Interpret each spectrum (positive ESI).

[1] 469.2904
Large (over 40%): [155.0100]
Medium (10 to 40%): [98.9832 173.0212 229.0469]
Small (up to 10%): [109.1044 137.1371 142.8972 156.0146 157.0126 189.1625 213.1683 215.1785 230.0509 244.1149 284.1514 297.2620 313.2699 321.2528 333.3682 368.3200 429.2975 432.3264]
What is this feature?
Tentatively the lipid LPG O-16:1 (C22H45O8P, [M+H]+). (p = 0.64). Retention 7.6 min.
Peaks:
  98.9832 H4O4P+
  155.0100 C3H8O5P+
  189.1625 C14H21+

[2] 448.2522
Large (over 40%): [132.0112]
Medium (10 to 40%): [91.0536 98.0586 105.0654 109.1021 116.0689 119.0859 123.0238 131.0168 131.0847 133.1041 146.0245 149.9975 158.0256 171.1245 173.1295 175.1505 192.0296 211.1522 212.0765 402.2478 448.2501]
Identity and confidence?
Mass differences fit CH2O2 to 402.2478. Low-mass fragments fit 119.0859 C9H11+, 116.0689 C5H10NO2+, 109.1021 C8H13+, 91.0536 C7H7+. Ranked ion formulas (unconfirmed): C25H38NO4S+, score 0.21. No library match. Retention 6.5 min.

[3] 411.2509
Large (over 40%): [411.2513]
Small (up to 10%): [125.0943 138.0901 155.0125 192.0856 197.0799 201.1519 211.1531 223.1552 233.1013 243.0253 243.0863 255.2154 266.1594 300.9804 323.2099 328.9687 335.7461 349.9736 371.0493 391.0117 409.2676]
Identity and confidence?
The ion is C24H36NaO4+. Another ion of the same compound would help confirm this. Retention 5.9 min.

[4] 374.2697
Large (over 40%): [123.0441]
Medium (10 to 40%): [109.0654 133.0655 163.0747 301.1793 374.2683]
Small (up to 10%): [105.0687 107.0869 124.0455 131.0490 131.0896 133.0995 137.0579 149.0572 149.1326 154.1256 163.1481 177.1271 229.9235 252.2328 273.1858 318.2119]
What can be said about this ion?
Best ion formula, uncertain: C23H36NO3+. (p = 0.54). Retention 7.3 min.
Peaks:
  105.0687 C8H9+
  109.0654 C7H9O+
  123.0441 C7H7O2+
  131.0490 C9H7O+
  133.0655 C9H9O+
  133.0995 C10H13+
  137.0579 C8H9O2+
  149.1326 C11H17+
  163.0747 C10H11O2+
  163.1481 C12H19+
  177.1271 C12H17O+ (loss of C11H19NO2)
  252.2328 C16H30NO+ (loss of C7H6O2)
  273.1858 C18H25O2+ (loss of C5H11NO)
  301.1793 C19H25O3+ (loss of C4H11N)
  374.2683 C23H36NO3+ precursor

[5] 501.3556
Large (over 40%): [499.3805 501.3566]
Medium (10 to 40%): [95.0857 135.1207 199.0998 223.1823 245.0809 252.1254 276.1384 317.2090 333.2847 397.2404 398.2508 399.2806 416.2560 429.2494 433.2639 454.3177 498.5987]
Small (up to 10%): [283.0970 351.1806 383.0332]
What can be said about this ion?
Low-mass fragments fit 95.0857 C7H11+. No confident formula. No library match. Retention 7.6 min.

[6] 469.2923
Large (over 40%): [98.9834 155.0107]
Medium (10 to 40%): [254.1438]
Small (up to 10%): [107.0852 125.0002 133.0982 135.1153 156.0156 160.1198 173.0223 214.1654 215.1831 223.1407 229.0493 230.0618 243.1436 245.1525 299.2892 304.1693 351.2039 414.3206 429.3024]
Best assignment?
Tentatively the lipid LPG O-16:1 (C22H45O8P, [M+H]+). (p = 0.64). Retention 7.6 min.
Peaks:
  98.9834 H4O4P+
  107.0852 C8H11+
  125.0002 C2H6O4P+
  155.0107 C3H8O5P+

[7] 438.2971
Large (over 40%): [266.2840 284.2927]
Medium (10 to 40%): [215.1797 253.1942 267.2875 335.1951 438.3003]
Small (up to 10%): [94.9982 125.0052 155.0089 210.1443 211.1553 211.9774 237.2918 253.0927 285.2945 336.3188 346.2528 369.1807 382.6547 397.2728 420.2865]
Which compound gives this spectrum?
Tentatively the lipid LPE O-16:1 (C21H44NO6P, [M+H]+). (p = 0.64). Retention 7.3 min.
Peaks:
  155.0089 C3H8O5P+
  215.1797 C16H23+
  266.2840 C18H36N+ (loss of C3H9O6P)
  284.2927 C18H38NO+ (loss of C3H7O5P)
  335.1951 C16H32O5P+ (loss of C5H13NO)
  397.2728 C19H42O6P+ (loss of C2H3N)
  420.2865 C21H43NO5P+ (loss of H2O)
  438.3003 C21H45NO6P+ precursor

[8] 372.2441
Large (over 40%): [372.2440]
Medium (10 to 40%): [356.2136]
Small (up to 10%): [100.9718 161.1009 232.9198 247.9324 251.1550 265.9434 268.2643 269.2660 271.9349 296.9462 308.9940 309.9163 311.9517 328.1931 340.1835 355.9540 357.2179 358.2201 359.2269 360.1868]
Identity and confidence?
Best ion formula, uncertain: C25H30N3+. A better scan would help confirm this. (p = 0.83). Retention 6.1 min.
Peaks:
  251.1550 C17H19N2+ (loss of C8H11N)
  356.2136 C24H26N3+ (loss of CH4)
  372.2440 C25H30N3+ precursor

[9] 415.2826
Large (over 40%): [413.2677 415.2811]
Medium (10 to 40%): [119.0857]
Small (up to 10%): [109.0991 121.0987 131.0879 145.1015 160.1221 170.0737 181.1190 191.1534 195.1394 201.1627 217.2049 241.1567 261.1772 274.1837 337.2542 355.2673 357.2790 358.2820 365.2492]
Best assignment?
Best ion formula, uncertain: C26H39O4+. Retention 6.3 min.

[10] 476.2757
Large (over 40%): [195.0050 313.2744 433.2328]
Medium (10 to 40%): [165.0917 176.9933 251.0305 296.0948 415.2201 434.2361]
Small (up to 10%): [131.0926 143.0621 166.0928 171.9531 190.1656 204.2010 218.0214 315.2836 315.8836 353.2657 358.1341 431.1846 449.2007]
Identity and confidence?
Tentatively the lipid LPE 16:0 (C21H44NO7P, [M+Na]+). (p = 0.51). Retention 7.0 min.
Peaks:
  165.0917 C10H13O2+
  313.2744 C19H37O3+ (loss of C2H7NNaO4P)
  353.2657 C19H38NaO4+ (loss of C2H6NO3P)
  415.2201 C19H37NaO6P+ (loss of C2H7NO)
  433.2328 C19H39NaO7P+ (loss of C2H5N)

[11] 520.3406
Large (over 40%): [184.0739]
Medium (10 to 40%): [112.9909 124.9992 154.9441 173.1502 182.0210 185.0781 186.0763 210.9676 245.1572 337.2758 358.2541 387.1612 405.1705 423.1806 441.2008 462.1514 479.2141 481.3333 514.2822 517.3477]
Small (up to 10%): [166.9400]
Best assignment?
Best ion formula, uncertain: C26H51NO7P+. Retention 6.7 min.

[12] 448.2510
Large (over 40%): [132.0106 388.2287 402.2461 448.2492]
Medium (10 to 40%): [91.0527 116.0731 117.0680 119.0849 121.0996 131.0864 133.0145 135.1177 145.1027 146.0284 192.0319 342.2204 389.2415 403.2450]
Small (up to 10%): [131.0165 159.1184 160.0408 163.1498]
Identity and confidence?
Mass differences fit CH2O2 to 402.2461, C2H4O2 to 388.2287. Low-mass fragments fit 119.0849 C9H11+. No confident formula. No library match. Retention 6.5 min.

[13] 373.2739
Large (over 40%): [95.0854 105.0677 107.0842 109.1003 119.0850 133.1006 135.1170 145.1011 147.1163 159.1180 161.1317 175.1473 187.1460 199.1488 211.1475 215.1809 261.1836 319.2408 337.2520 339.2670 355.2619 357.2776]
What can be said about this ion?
The ion is C24H37O3+. Class: Steroids and steroid derivatives. Possibly formed in the source. (p = 1.00). Retention 6.4 min.
Peaks:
  95.0854 C7H11+
  107.0842 C8H11+
  109.1003 C8H13+
  119.0850 C9H11+
  133.1006 C10H13+
  135.1170 C10H15+
  145.1011 C11H13+
  147.1163 C11H15+
  161.1317 C12H17+
  175.1473 C13H19+ (loss of C11H18O3)
  187.1460 C14H19+ (loss of C10H18O3)
  199.1488 C15H19+ (loss of C9H18O3)
  211.1475 C16H19+ (loss of C8H18O3)
  261.1836 C17H25O2+ (loss of C7H12O)
  319.2408 C24H31+ (loss of 3 H2O)
  337.2520 C24H33O+ (loss of 2 H2O)
  355.2619 C24H35O2+ (loss of H2O)

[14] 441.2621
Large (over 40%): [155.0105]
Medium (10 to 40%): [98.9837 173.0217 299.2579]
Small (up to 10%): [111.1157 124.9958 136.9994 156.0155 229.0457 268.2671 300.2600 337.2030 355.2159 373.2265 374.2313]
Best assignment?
Best ion formula, uncertain: C20H42O8P+. (p = 0.57). Retention 6.7 min.
Peaks:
  98.9837 H4O4P+
  155.0105 C3H8O5P+
  229.0457 C6H14O7P+
  299.2579 C18H35O3+ (loss of C2H7O5P)

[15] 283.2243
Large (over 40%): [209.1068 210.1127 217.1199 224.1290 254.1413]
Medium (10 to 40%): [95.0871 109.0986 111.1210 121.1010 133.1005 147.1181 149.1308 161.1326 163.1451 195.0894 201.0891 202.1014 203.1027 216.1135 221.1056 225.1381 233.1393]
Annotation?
Low-mass fragments fit 121.1010 C9H13+. No confident formula. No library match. Retention 7.6 min.

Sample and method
Species: Homo sapiens
MS platform: maXis
Study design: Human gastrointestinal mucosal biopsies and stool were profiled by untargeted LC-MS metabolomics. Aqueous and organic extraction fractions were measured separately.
Preparation in this study: 2013 protocol into aqueous and organic fractions; UPLC-QTOF MS on a maXis instrument.
Method: organic extract, maXis
Material: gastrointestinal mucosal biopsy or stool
Title: Human dataset
